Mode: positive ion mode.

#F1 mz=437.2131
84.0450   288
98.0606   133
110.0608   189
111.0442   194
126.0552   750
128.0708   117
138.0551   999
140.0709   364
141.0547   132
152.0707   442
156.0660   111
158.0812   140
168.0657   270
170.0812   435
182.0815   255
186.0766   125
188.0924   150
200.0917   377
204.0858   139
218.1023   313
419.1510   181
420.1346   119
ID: Likely formula C18H32N2O10 ([M+H]+, ion C18H33N2O10+). (p = 0.74). RT = 2.1 min.
Fragment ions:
m/z 218.1023 C9H16NO5+
m/z 200.0917 C9H14NO4+
m/z 188.0924 C8H14NO4+
m/z 186.0766 C8H12NO4+
m/z 182.0815 C9H12NO3+
m/z 170.0812 C8H12NO3+
m/z 168.0657 C8H10NO3+
m/z 158.0812 C7H12NO3+
m/z 156.0660 C7H10NO3+
m/z 152.0707 C8H10NO2+
m/z 141.0547 C7H9O3+
m/z 140.0709 C7H10NO2+
m/z 138.0551 C7H8NO2+
m/z 128.0708 C6H10NO2+
m/z 126.0552 C6H8NO2+
m/z 111.0442 C6H7O2+
m/z 110.0608 C6H8NO+
m/z 98.0606 C5H8NO+
m/z 84.0450 C4H6NO+
Structure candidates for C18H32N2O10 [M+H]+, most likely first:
COC1C(CO)OC(OC2C(CO)OC(C)C(NC(C)=O)C2O)C(NC(C)=O)C1O: 38%
CCC1OC(CO)C(OC2OC(CO)C(O)C(O)C2NC(C)=O)C(O)C1NC(C)=O: 6%
COC1OC(CO)C(OC2CC(CO)C(O)C(O)C2NC(C)=O)C(O)C1NC(C)=O: 3%
none of these: 53%

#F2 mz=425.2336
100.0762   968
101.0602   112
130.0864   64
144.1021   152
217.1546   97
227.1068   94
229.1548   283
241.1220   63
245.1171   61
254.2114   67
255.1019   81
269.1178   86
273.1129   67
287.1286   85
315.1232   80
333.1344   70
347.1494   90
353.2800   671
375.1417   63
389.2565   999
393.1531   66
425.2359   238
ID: Low-mass fragments fit 144.1021 C7H14NO2+, 130.0864 C6H12NO2+, 101.0602 C5H9O2+, 100.0762 C5H10NO+. RT = 7.5 min

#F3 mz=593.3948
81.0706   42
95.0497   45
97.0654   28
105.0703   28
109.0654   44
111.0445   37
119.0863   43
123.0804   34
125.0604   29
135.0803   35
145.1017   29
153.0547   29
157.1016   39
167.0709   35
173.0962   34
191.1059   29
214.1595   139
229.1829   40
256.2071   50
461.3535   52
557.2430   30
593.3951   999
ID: Neutral losses: C5H8O4 to 461.3535. Low-mass fragments fit 157.1016 C12H13+, 153.0547 C8H9O3+, 145.1017 C11H13+, 125.0604 C7H9O2+, 119.0863 C9H11+, 111.0445 C6H7O2+, 109.0654 C7H9O+, 105.0703 C8H9+, 97.0654 C6H9O+, 95.0497 C6H7O+, 81.0706 C6H9+. Candidate ion formulas, none certain: C36H53N2O5+ (91% of fragment height). RT = 8.4 min

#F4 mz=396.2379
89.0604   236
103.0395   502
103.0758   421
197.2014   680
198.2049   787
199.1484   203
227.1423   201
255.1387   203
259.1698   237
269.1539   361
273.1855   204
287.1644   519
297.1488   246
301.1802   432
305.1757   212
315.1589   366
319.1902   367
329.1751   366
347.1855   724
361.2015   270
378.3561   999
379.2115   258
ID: Likely formula C21H30O6 ([M+NH4]+, ion C21H34NO6+). (p = 0.98). RT = 10.0 min.
Fragment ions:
m/z 379.2115 C21H31O6+ loss of NH3
m/z 361.2015 C21H29O5+ loss of H2O + NH3
m/z 347.1855 C20H27O5+ loss of CH7NO
m/z 329.1751 C20H25O4+ loss of CH9NO2
m/z 319.1902 C19H27O4+ loss of C2H7NO2
m/z 315.1589 C19H23O4+ loss of C2H11NO2
m/z 305.1757 C18H25O4+ loss of C3H9NO2
m/z 301.1802 C19H25O3+ loss of C2H9NO3
m/z 297.1488 C19H21O3+ loss of C2H13NO3
m/z 287.1644 C18H23O3+
m/z 273.1855 C18H25O2+
m/z 269.1539 C18H21O2+
m/z 259.1698 C17H23O2+
m/z 199.1484 C15H19+
m/z 103.0758 C5H11O2+
m/z 103.0395 C4H7O3+

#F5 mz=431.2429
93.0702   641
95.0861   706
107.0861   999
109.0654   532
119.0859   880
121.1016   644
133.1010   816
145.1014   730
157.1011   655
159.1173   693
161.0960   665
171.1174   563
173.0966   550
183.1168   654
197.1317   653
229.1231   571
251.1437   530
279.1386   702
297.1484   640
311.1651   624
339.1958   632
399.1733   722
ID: Likely formula C25H34O6 ([M+H]+, ion C25H35O6+). (p = 0.71). RT = 10.2 min.
Fragment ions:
m/z 339.1958 C22H27O3+ loss of C3H8O3
m/z 311.1651 C20H23O3+
m/z 297.1484 C19H21O3+
m/z 251.1437 C18H19O+
m/z 229.1231 C15H17O2+
m/z 183.1168 C14H15+
m/z 173.0966 C12H13O+
m/z 171.1174 C13H15+
m/z 161.0960 C11H13O+
m/z 159.1173 C12H15+
m/z 157.1011 C12H13+
m/z 145.1014 C11H13+
m/z 133.1010 C10H13+
m/z 121.1016 C9H13+
m/z 119.0859 C9H11+
m/z 109.0654 C7H9O+
m/z 107.0861 C8H11+
m/z 95.0861 C7H11+
m/z 93.0702 C7H9+
Structure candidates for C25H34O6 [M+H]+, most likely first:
COC1(C)OC2C(C)=CCC3C(C(C)C)=CC(=O)OC3(C)CCC(C)=C3OC(=O)C1C32: 41%
C=C1C2(C)CC3C4(C)CCC(=O)OC(C)(C)C4CCC3(C)C13C(=O)OC(C)C3(O)C2=O (in silico): 3%
none of these: 56%

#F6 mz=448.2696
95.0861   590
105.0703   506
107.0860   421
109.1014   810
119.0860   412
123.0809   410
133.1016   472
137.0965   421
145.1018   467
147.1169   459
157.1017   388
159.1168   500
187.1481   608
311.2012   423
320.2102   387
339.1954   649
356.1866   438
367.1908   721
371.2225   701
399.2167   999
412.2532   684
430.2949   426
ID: Tentative composition C25H38NO6+. (p = 0.81). RT = 10.6 min.
Fragment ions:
m/z 399.2167 C24H31O5+ loss of CH7NO
m/z 371.2225 C23H31O4+ loss of C2H7NO2
m/z 367.1908 C23H27O4+ loss of C2H11NO2
m/z 339.1954 C22H27O3+
m/z 311.2012 C21H27O2+
m/z 187.1481 C14H19+
m/z 159.1168 C12H15+
m/z 157.1017 C12H13+
m/z 147.1169 C11H15+
m/z 145.1018 C11H13+
m/z 137.0965 C9H13O+
m/z 133.1016 C10H13+
m/z 123.0809 C8H11O+
m/z 119.0860 C9H11+
m/z 109.1014 C8H13+
m/z 107.0860 C8H11+
m/z 105.0703 C8H9+
m/z 95.0861 C7H11+

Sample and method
Source given for the study: environmental samples
MS platform: Q Exactive
Preparation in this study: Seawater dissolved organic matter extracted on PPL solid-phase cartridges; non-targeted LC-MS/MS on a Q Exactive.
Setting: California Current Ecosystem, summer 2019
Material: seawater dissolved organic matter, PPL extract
Extract: PPL solid-phase extraction
Dataset: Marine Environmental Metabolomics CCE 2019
